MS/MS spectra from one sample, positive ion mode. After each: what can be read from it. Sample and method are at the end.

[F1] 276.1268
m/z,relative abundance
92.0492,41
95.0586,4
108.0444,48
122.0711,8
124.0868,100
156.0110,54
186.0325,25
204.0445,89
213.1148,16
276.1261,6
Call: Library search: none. No confident formula. Fragments with one fitting formula: 124.0868 C6H10N3+, 122.0711 C6H8N3+, 92.0492 C6H6N+. Elutes at 2.9 min.

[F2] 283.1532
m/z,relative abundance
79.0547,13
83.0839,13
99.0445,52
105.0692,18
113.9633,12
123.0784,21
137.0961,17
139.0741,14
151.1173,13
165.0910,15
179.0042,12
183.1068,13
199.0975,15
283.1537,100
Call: Best ion formula, uncertain: C15H23O5+. This scan alone may not settle the call. Elutes at 3.1 min.

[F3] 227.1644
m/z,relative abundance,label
99.0437,32,C5H7O2+ loss of C8H16O
109.1013,100,C8H13+ loss of C5H10O3
123.0813,36,
125.0971,23,
127.1117,52,C8H15O+ loss of C5H8O2
133.1014,29,C10H13+ loss of C3H10O3
149.1346,25,
151.1125,40,C10H15O+ loss of C3H8O2
167.1429,26,C11H19O+ loss of C2H4O2
169.1207,13,
173.1367,14,
191.1427,22,C13H19O+ loss of 2 H2O
209.1542,83,C13H21O2+ loss of H2O
227.1615,16,precursor
Call: C13H23O3+; most likely C13H22O3 as [M+H]+. No structure assigned. Estimated probability 0.90. Elutes at 3.0 min.
Possible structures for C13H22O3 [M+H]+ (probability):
  6,6-dimethyl-2,5,10-undecanetrione, CC(=O)CCCC(C)(C)C(=O)CCC(C)=O, p=0.19
  not listed, p=0.81

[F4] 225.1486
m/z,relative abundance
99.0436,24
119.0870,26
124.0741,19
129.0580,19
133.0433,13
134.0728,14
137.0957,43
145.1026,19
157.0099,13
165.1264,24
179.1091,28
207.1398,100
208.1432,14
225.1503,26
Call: Composition C13H21O3+; not identified further. Elutes at 3.1 min.

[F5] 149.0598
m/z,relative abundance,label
77.0356,9,
92.0720,4,
93.0701,4,C7H9+ loss of C2O2
97.9916,3,
105.0338,51,C7H5O+ loss of C2H4O
106.0371,6,
107.0508,3,
115.0265,4,
116.0382,3,
121.0996,4,
129.0612,4,
131.0820,6,
137.0372,9,
149.0597,100,precursor
Call: C9H9O2+; most likely C9H8O2 as [M+H]+. No structure assigned. Estimated probability 0.89. Elutes at 2.8 min.
Possible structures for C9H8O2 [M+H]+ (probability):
  Cinnamic acid, O=C(O)C=Cc1ccccc1, p=0.10
  Vinyl benzoate, C=COC(=O)c1ccccc1, p=0.06
  not listed, p=0.84

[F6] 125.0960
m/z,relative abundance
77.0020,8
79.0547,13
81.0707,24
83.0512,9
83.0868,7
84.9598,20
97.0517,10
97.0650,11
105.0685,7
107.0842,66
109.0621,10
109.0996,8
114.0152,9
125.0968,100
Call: Composition C8H13O+; not identified further. This scan alone may not settle the call. Elutes at 2.9 min.

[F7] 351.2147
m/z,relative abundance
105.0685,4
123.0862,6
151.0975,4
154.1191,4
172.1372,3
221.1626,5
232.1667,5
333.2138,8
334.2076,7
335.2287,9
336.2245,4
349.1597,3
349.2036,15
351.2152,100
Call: Best ion formula, uncertain: C18H32NaO5+. Another ion of the same compound would help confirm this. Elutes at 3.1 min.

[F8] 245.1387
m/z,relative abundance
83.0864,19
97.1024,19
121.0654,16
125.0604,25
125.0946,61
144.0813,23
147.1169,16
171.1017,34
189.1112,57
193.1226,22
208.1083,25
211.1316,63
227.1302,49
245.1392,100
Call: Best ion formula, uncertain: C12H21O5+. Elutes at 3.0 min.

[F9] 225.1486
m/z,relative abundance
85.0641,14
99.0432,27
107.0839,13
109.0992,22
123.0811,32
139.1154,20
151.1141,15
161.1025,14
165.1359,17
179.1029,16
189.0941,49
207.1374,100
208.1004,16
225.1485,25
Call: Composition C13H21O3+; not identified further. Some main peaks are unassigned, so the spectrum may be mixed. Elutes at 3.1 min.

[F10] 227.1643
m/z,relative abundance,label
99.0426,33,
99.0798,54,C6H11O+ loss of C7H12O2
109.1016,100,C8H13+ loss of C5H10O3
123.0814,49,
125.0971,25,
127.1116,98,C8H15O+ loss of C5H8O2
133.0987,33,
151.1115,82,C10H15O+ loss of C3H8O2
167.1442,38,
169.1235,41,
173.1314,22,C13H17+ loss of 3 H2O
191.1434,57,C13H19O+ loss of 2 H2O
209.1534,99,C13H21O2+ loss of H2O
227.1656,30,precursor
Call: C13H23O3+; most likely C13H22O3 as [M+H]+. No structure assigned. Estimated probability 0.90. Elutes at 3.0 min.
Possible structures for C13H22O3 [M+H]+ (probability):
  6,6-dimethyl-2,5,10-undecanetrione, CC(=O)CCCC(C)(C)C(=O)CCC(C)=O, p=0.19
  not listed, p=0.81

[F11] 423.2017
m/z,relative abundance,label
123.0437,6,C7H7O2+
163.0750,17,C10H11O2+
167.0700,100,C9H11O3+
168.0742,8,
181.0866,7,C10H13O3+
193.0860,19,C11H13O3+
233.1178,5,C14H17O3+ loss of C8H14O5
355.1559,6,
Call: [M+H]+ of C22H30O8; best candidate, uncertain: 5,5'-Dimethoxysecoisolariciresinol, COc1cc(CC(CO)C(CO)Cc2cc(OC)c(O)c(OC)c2)cc(OC)c1O. Class: Dibenzylbutane lignans. Estimated probability 0.55. Elutes at 2.9 min.
Possible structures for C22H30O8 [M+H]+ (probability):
  5,5'-Dimethoxysecoisolariciresinol, COc1cc(CC(CO)C(CO)Cc2cc(OC)c(O)c(OC)c2)cc(OC)c1O, p=0.55
  COc1cc(CC(O)C(O)CC(O)CCc2cc(OC)c(O)c(OC)c2)ccc1O, p=0.04
  not listed, p=0.41

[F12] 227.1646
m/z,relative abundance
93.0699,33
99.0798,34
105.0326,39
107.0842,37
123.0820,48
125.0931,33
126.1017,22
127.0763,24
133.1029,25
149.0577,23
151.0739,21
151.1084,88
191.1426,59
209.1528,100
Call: Composition C13H23O3+; not identified further. Some main peaks are unassigned, so the spectrum may be mixed. Elutes at 2.9 min.

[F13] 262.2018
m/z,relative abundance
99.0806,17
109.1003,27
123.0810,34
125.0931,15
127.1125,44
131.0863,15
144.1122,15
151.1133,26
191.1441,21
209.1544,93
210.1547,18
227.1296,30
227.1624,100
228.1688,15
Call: Composition C13H28NO4+; not identified further. Another ion of the same compound would help confirm this. Elutes at 3.0 min.

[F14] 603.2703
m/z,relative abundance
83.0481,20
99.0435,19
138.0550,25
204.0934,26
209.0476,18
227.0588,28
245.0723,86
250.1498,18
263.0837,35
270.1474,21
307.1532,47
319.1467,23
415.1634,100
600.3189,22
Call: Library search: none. No confident formula. Fragments with one fitting formula: 138.0550 C7H8NO2+. Elutes at 3.0 min.

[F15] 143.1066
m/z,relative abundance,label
79.0527,18,
83.0857,45,C6H11+ loss of C2H4O2
85.0661,18,
97.1002,100,C7H13+ loss of CH2O2
99.0298,8,
107.0850,37,C8H11+ loss of 2 H2O
107.1144,7,
108.0316,9,
111.0245,9,
122.0188,7,
125.0962,84,C8H13O+ loss of H2O
126.1018,10,
130.0340,7,
143.1075,55,precursor
Call: C8H15O2+; most likely C8H14O2 as [M+H]+. No structure assigned. This scan alone may not settle the call. Estimated probability 0.91. Elutes at 2.9 min.
Possible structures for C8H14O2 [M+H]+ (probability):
  gamma-Octanolactone, CCCCC1CCC(=O)O1, p=0.09
  CCCC1CCCC(=O)O1, p=0.04
  not listed, p=0.87

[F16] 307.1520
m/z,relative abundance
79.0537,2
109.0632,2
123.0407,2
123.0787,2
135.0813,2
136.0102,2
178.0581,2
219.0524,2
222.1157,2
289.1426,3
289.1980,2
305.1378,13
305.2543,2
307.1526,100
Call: Best ion formula, uncertain: C15H24NaO5+. This scan alone may not settle the call. Elutes at 3.1 min.

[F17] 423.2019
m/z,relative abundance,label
123.0444,11,C7H7O2+
137.0586,10,C8H9O2+
163.0764,14,
167.0704,100,C9H11O3+
168.0699,9,
193.0863,16,C11H13O3+
233.0785,38,
233.1113,12,
243.1125,10,
245.0698,10,
383.1638,25,
401.1702,25,
421.2704,11,
423.2008,30,precursor
Call: [M+H]+ of C22H30O8; best candidate, uncertain: 5,5'-Dimethoxysecoisolariciresinol, COc1cc(CC(CO)C(CO)Cc2cc(OC)c(O)c(OC)c2)cc(OC)c1O. Class: Dibenzylbutane lignans. This scan alone may not settle the call. Estimated probability 0.51. Elutes at 3.0 min.
Possible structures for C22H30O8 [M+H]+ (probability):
  5,5'-Dimethoxysecoisolariciresinol, COc1cc(CC(CO)C(CO)Cc2cc(OC)c(O)c(OC)c2)cc(OC)c1O, p=0.51
  COc1cc(CC(O)C(O)CC(O)CCc2cc(OC)c(O)c(OC)c2)ccc1O, p=0.04
  not listed, p=0.45

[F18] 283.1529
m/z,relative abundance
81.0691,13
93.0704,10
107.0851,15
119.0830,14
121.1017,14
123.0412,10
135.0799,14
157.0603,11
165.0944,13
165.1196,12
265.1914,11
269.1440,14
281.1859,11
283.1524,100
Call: Best ion formula, uncertain: C15H23O5+. This scan alone may not settle the call. Elutes at 3.1 min.

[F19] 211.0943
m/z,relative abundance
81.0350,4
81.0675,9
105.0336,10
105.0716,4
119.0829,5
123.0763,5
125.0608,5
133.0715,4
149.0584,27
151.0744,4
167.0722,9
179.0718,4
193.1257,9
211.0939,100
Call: Best ion formula, uncertain: C9H16NaO4+. Elutes at 3.0 min.

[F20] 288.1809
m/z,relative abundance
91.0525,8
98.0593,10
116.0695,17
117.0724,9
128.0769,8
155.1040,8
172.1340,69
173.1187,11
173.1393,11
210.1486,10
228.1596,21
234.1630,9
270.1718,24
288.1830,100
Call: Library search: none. No confident formula. Precursor loses C2H4O2 to 228.1596. Elutes at 2.9 min.

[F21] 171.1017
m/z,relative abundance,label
79.0528,7,
81.0700,12,C6H9+ loss of C3H6O3
83.0475,12,
83.0851,53,C6H11+ loss of C3H4O3
84.0885,5,
93.0682,11,
97.1006,100,C7H13+ loss of C2H2O3
107.0855,35,C8H11+ loss of CH2O2 + H2O
111.0831,8,
125.0958,65,C8H13O+ loss of CH2O2
126.1018,5,
135.0823,14,
152.1075,4,
171.1013,9,precursor
Call: Composition C9H15O3+; not identified further. This scan alone may not settle the call. Estimated probability 0.96. Elutes at 3.0 min.
Possible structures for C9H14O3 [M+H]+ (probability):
  3-butyl-3-methyloxolane-2,5-dione, CCCCC1(C)CC(=O)OC1=O, p=0.05
  3,3,4,4-tetramethyloxane-2,6-dione, CC1(C)CC(=O)OC(=O)C1(C)C, p=0.04
  3-methyl-3-propyloxane-2,6-dione, CCCC1(C)CCC(=O)OC1=O, p=0.03
  not listed, p=0.88

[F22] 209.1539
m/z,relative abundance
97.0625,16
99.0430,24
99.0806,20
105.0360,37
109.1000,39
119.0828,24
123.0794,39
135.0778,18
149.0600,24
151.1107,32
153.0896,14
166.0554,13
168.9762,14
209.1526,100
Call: Composition C13H21O2+; not identified further. Elutes at 3.0 min.

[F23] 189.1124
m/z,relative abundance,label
79.0545,7,C6H7+ loss of C3H10O4
81.0693,4,C6H9+ loss of C3H8O4
83.0841,20,
97.1007,32,C7H13+ loss of C2H4O4
107.0851,14,C8H11+ loss of CH6O4
125.0951,94,C8H13O+ loss of CH2O2 + H2O
126.1002,14,
133.0991,4,
135.0796,7,C9H11O+ loss of 3 H2O
143.1100,9,
153.0916,11,C9H13O2+ loss of 2 H2O
171.1027,62,
173.1336,6,
189.1128,100,precursor
Call: [M+H]+ of C9H16O4; best candidate, uncertain: Azelaic acid, O=C(O)CCCCCCCC(=O)O. Class: Fatty Acyls. This scan alone may not settle the call. Estimated probability 0.64. Elutes at 3.0 min.
Possible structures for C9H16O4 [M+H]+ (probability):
  Azelaic acid, O=C(O)CCCCCCCC(=O)O, p=0.64
  not listed, p=0.36

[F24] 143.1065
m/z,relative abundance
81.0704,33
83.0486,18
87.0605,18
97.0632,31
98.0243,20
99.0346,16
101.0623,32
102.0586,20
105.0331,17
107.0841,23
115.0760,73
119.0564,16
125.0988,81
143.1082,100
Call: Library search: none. No confident formula. Precursor loses C2H4 to 115.0760, 2 H2O to 107.0841. Fragments with one fitting formula: 83.0486 C5H7O+. Elutes at 3.0 min.

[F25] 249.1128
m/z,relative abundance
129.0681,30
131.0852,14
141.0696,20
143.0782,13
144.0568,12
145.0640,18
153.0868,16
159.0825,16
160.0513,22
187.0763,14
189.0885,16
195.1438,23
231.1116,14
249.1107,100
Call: Best ion formula, uncertain: C14H17O4+. Elutes at 2.9 min.

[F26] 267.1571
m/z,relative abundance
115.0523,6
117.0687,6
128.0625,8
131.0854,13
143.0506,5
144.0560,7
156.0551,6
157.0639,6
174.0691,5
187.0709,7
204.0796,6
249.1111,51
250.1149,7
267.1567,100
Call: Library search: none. No confident formula. Fragments with one fitting formula: 131.0854 C10H11+. Elutes at 2.9 min.

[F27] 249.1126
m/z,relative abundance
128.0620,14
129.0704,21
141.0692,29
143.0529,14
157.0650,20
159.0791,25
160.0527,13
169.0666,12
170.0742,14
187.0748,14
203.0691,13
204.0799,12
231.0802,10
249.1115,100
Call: Best ion formula, uncertain: C14H17O4+. Elutes at 2.9 min.

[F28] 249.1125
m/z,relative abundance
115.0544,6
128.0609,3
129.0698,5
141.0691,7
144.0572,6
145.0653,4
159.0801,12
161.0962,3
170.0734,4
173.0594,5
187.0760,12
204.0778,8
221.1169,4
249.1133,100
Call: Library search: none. No confident formula. Precursor loses CO to 221.1169. Fragments with one fitting formula: 141.0691 C11H9+, 129.0698 C10H9+, 115.0544 C9H7+. Elutes at 2.8 min.

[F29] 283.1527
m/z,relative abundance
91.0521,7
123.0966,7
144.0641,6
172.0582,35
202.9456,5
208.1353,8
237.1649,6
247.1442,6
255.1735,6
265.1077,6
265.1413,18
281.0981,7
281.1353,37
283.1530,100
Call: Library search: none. No confident formula. Precursor loses H2O to 265.1413. Elutes at 2.8 min.

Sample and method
Sample origin: Homo sapiens
Acquired on: maXis
Run details: treatment: antibiotic use within <1 month; material: stool; clinical group: vaginal birth; extract: 90% EtOH
Study: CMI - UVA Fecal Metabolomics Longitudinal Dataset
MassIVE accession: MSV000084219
